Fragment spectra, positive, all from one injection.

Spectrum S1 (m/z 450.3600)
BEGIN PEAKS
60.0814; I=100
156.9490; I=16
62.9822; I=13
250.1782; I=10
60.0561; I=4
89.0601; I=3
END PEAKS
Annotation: By mass alone: 60.0814 C3H10N+. Candidate ion formulas, none certain: C27H48NO4+ (55% of fragment height). RT 11.9 min.

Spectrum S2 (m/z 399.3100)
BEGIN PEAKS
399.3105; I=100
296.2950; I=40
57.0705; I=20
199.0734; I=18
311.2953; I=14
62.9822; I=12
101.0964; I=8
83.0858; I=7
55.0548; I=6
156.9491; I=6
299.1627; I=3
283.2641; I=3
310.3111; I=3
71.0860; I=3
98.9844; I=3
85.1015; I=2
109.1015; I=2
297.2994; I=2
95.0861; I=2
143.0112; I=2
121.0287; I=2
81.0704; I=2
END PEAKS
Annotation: By mass alone: 109.1015 C8H13+, 95.0861 C7H11+, 85.1015 C6H13+, 83.0858 C6H11+, 71.0860 C5H11+, 57.0705 C4H9+, 55.0548 C4H7+. RT 11.9 min.

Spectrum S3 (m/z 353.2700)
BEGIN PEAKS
353.2677; I=100 = C21H37O4+ (precursor)
81.0703; I=15 = C6H9+
321.2043; I=14
62.9823; I=14
95.0860; I=12 = C7H11+
81.0190; I=11 = CH5O4+
109.1013; I=8 = C8H13+
156.9489; I=8
57.0703; I=8 = C4H9+
335.2953; I=8
67.0546; I=7 = C5H7+
83.0858; I=7 = C6H11+
80.9482; I=6
194.1160; I=6
69.0703; I=5 = C5H9+
71.0859; I=5 = C5H11+
321.1674; I=5
89.0597; I=5
121.1014; I=3 = C9H13+
97.1015; I=3 = C7H13+
243.0179; I=3
94.0265; I=3
END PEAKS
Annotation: Tentative composition C21H37O4+. Estimated probability 0.83. RT 12.0 min.

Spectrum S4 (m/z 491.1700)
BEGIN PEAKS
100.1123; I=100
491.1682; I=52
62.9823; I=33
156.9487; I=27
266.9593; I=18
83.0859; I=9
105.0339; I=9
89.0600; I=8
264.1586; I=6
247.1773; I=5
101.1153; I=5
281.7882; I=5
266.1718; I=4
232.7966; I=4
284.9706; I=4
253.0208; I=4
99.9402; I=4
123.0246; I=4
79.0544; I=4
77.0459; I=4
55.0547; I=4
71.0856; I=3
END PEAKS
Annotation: By mass alone: 100.1123 C6H14N+, 89.0600 C4H9O2+, 83.0859 C6H11+. RT 12.0 min.

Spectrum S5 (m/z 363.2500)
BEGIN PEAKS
363.2514; I=100 = C20H36NaO4+ (precursor)
57.0705; I=57 = C4H9+
318.2802; I=36
89.0599; I=30
149.0235; I=29
251.1260; I=25 = C12H20NaO4+
129.0185; I=19 = C5H5O4+
62.9823; I=18
344.9802; I=15
130.0219; I=13
71.0860; I=12 = C5H11+
139.0004; I=11 = C4H4NaO4+
133.0858; I=11
331.1150; I=10
185.0813; I=5 = C9H13O4+
195.1234; I=5
291.1023; I=5
156.9487; I=5
186.0844; I=5
109.1013; I=4 = C8H13+
305.1576; I=4
69.0702; I=3 = C5H9+
END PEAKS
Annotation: Tentative composition C20H36NaO4+. Estimated probability 0.69. RT 12.0 min.
Structure candidates for C20H36O4 [M+Na]+, most likely first: Bis(2-ethylhexyl), CCCCC(CC)COC(=O)C=CC(=O)OCC(CC)CCCC 34%; bis(6-methylheptyl) (Z)-but-2-enedioate, CC(C)CCCCCOC(=O)C=CC(=O)OCCCCCC(C)C 4%; 2-Butenedioic acid (2Z)-, dioctyl ester, CCCCCCCCOC(=O)C=CC(=O)OCCCCCCCC 4%; none of these 58%

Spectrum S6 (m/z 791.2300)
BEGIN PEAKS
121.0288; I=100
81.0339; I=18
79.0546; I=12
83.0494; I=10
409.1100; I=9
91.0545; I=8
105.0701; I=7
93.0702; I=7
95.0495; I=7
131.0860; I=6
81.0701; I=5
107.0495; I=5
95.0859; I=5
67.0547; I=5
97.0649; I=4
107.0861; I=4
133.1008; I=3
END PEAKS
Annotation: By mass alone: 131.0860 C10H11+, 105.0701 C8H9+, 93.0702 C7H9+, 91.0545 C7H7+, 81.0701 C6H9+, 81.0339 C5H5O+, 79.0546 C6H7+. RT 12.0 min.

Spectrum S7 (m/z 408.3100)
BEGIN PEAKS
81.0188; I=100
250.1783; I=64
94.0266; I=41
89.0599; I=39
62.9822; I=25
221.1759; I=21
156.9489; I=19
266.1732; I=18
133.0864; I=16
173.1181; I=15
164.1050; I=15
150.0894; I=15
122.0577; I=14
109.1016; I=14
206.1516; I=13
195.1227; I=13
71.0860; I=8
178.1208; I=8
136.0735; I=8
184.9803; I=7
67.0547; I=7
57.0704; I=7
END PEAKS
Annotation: By mass alone: 173.1181 C9H17O3+, 109.1016 C8H13+, 89.0599 C4H9O2+, 71.0860 C5H11+, 67.0547 C5H7+, 57.0704 C4H9+. Commonly read as 89.0599 (polyethylene glycol unit), though other structures fit. RT 12.0 min.

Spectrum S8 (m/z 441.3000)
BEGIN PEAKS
441.3009; I=100 = C28H41O4+ (precursor)
89.0600; I=29
149.0236; I=27 = C8H5O3+
62.9822; I=17
387.1090; I=17
71.0858; I=15 = C5H11+
85.1014; I=15 = C6H13+
57.0704; I=14 = C4H9+
156.9489; I=14
55.0547; I=13 = C4H7+
133.0861; I=13
315.1571; I=12
95.0857; I=7 = C7H11+
203.0703; I=7 = C12H11O3+
340.3233; I=7
83.0859; I=6 = C6H11+
404.9604; I=6
121.0287; I=6
226.1797; I=6
283.2639; I=6 = C18H35O2+
101.0598; I=4 = C5H9O2+
111.0442; I=4 = C6H7O2+
END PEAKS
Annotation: Tentative composition C28H41O4+. Estimated probability 0.54. RT 12.0 min.

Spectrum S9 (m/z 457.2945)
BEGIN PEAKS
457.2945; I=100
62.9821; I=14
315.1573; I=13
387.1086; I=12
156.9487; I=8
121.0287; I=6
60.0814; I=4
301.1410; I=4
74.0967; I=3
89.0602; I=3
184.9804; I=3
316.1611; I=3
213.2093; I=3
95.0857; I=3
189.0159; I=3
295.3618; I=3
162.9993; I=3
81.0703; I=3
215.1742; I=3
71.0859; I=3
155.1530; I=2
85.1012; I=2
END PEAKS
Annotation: By mass alone: 95.0857 C7H11+, 89.0602 C4H9O2+, 85.1012 C6H13+, 81.0703 C6H9+, 74.0967 C4H12N+, 71.0859 C5H11+, 60.0814 C3H10N+. Commonly read as 89.0602 (polyethylene glycol unit), though other structures fit. RT 12.0 min.

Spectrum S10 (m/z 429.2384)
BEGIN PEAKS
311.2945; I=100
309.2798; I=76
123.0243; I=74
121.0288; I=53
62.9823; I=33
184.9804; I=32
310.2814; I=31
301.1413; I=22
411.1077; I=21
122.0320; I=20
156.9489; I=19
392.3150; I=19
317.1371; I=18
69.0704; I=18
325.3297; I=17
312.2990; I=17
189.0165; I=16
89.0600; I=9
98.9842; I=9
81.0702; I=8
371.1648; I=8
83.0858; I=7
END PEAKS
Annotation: By mass alone: 89.0600 C4H9O2+, 83.0858 C6H11+, 81.0702 C6H9+, 69.0704 C5H9+. RT 12.0 min.

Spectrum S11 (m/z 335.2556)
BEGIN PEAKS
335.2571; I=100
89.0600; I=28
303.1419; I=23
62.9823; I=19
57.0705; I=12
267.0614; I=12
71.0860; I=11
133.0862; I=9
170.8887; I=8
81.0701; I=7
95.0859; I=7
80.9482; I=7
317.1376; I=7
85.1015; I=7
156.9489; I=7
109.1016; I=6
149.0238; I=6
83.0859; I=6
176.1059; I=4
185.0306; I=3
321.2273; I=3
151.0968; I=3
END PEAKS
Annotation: By mass alone: 109.1016 C8H13+, 95.0859 C7H11+, 89.0600 C4H9O2+, 85.1015 C6H13+, 83.0859 C6H11+, 81.0701 C6H9+, 71.0860 C5H11+, 57.0705 C4H9+. Commonly read as 89.0600 (polyethylene glycol unit), though other structures fit. RT 12.0 min.

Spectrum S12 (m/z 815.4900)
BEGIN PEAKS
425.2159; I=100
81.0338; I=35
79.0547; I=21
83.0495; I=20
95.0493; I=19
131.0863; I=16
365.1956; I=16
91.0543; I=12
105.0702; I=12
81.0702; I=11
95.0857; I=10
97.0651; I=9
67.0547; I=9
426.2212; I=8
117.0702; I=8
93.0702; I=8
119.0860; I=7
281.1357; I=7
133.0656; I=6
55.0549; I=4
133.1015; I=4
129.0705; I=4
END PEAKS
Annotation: By mass alone: 131.0863 C10H11+, 119.0860 C9H11+, 117.0702 C9H9+, 105.0702 C8H9+, 95.0857 C7H11+, 93.0702 C7H9+, 91.0543 C7H7+, 81.0702 C6H9+, 79.0547 C6H7+, 67.0547 C5H7+. RT 12.0 min.

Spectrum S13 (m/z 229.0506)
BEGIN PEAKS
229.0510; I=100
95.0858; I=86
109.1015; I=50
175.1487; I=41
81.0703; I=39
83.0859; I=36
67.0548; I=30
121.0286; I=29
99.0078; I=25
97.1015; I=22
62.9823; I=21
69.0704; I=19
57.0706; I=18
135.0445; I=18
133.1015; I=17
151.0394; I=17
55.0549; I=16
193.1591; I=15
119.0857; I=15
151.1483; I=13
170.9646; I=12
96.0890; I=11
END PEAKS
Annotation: Unknown. RT 12.0 min.

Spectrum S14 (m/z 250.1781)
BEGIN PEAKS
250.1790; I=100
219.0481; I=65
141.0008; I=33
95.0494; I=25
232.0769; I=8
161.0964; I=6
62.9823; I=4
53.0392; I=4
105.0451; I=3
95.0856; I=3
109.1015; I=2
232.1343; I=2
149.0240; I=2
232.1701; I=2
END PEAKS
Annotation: By mass alone: 53.0392 C4H5+. RT 12.1 min.

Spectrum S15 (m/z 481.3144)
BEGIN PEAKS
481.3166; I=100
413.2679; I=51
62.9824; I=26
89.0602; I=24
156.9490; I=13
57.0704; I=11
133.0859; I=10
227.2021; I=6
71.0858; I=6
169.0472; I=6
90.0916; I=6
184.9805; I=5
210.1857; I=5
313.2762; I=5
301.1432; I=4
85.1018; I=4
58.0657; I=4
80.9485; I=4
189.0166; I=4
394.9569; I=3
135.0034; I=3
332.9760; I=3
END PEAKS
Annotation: By mass alone: 90.0916 C4H12NO+, 89.0602 C4H9O2+, 85.1018 C6H13+, 71.0858 C5H11+, 58.0657 C3H8N+, 57.0704 C4H9+. Commonly read as 89.0602 (polyethylene glycol unit), though other structures fit. RT 12.1 min.

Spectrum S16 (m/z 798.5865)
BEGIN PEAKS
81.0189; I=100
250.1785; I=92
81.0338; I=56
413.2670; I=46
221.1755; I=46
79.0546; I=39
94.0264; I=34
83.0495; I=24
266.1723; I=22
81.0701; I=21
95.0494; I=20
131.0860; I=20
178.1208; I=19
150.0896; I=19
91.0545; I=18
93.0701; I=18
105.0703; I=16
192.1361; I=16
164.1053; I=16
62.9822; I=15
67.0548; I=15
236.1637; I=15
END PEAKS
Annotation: By mass alone: 131.0860 C10H11+, 105.0703 C8H9+, 93.0701 C7H9+, 91.0545 C7H7+, 81.0701 C6H9+, 79.0546 C6H7+, 67.0548 C5H7+. Commonly read as 91.0545 (benzyl or tropylium), though other structures fit. RT 12.1 min.

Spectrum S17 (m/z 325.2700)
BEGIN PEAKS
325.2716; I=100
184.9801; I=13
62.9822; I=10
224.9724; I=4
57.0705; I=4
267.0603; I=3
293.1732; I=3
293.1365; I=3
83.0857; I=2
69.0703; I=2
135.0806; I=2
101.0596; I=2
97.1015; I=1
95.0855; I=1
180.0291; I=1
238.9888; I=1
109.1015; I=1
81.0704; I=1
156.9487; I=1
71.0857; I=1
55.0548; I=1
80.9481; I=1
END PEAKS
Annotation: By mass alone: 109.1015 C8H13+, 97.1015 C7H13+, 95.0855 C7H11+, 83.0857 C6H11+, 81.0704 C6H9+, 71.0857 C5H11+, 69.0703 C5H9+, 57.0705 C4H9+, 55.0548 C4H7+. RT 12.1 min.

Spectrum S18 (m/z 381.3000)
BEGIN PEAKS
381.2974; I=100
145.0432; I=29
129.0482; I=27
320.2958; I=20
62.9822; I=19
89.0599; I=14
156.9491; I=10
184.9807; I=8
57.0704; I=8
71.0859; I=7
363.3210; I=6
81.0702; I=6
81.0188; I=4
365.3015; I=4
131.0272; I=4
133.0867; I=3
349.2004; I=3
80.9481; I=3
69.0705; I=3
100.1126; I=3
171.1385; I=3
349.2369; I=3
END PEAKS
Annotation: By mass alone: 133.0867 C6H13O3+, 100.1126 C6H14N+, 89.0599 C4H9O2+, 81.0702 C6H9+, 71.0859 C5H11+, 69.0705 C5H9+, 57.0704 C4H9+. Commonly read as 89.0599 (polyethylene glycol unit), though other structures fit. RT 12.1 min.

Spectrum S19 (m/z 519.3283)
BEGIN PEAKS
129.0525; I=100 = C4H10NaO3+
413.2671; I=91
62.9823; I=37
121.0288; I=20
156.9490; I=14
89.0601; I=14
135.0443; I=7 = C8H7O2+
184.9797; I=6
189.0146; I=6
301.1400; I=5 = C16H22NaO4+
104.1074; I=5
133.0864; I=5
255.2327; I=5 = C16H31O2+
414.2725; I=5
213.0536; I=4
220.1420; I=4
81.0700; I=3
END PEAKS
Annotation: Tentative composition C28H48NaO7+. Estimated probability 0.53. RT 12.1 min.

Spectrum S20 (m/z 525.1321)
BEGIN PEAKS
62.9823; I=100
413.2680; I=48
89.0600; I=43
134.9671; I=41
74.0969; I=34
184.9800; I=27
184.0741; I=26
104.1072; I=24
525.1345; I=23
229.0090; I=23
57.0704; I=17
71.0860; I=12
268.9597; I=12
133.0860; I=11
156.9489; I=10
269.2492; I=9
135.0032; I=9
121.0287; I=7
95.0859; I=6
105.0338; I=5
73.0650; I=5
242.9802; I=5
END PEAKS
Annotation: By mass alone: 104.1072 C5H14NO+, 95.0859 C7H11+, 89.0600 C4H9O2+, 74.0969 C4H12N+, 71.0860 C5H11+, 57.0704 C4H9+. Commonly read as 104.1072 (choline), 89.0600 (polyethylene glycol unit), though other structures fit. RT 12.1 min.

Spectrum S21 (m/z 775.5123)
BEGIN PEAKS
413.2672; I=100
385.2361; I=75
301.1410; I=15 = C16H22NaO4+
414.2708; I=9
121.0289; I=8
89.0598; I=7
105.0337; I=7 = C7H5O+
81.0339; I=7 = C5H5O+
386.2401; I=6
79.0547; I=6 = C6H7+
83.0493; I=5 = C5H7O+
131.0860; I=5 = C10H11+
189.0165; I=5 = C8H6NaO4+
END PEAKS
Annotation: Tentative composition C46H72NaO8+. Estimated probability 0.53. RT 12.1 min.

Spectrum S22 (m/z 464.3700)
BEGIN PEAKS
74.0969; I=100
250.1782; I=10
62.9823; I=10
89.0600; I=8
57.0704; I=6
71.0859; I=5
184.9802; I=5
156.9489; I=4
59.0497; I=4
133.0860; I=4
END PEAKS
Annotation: By mass alone: 89.0600 C4H9O2+, 74.0969 C4H12N+, 57.0704 C4H9+. RT 12.1 min.

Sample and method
MS platform: Q Exactive
Run type: blank
Method: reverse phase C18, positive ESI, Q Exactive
Dataset: ABX 3D Mouse Plates 1-16
Accession: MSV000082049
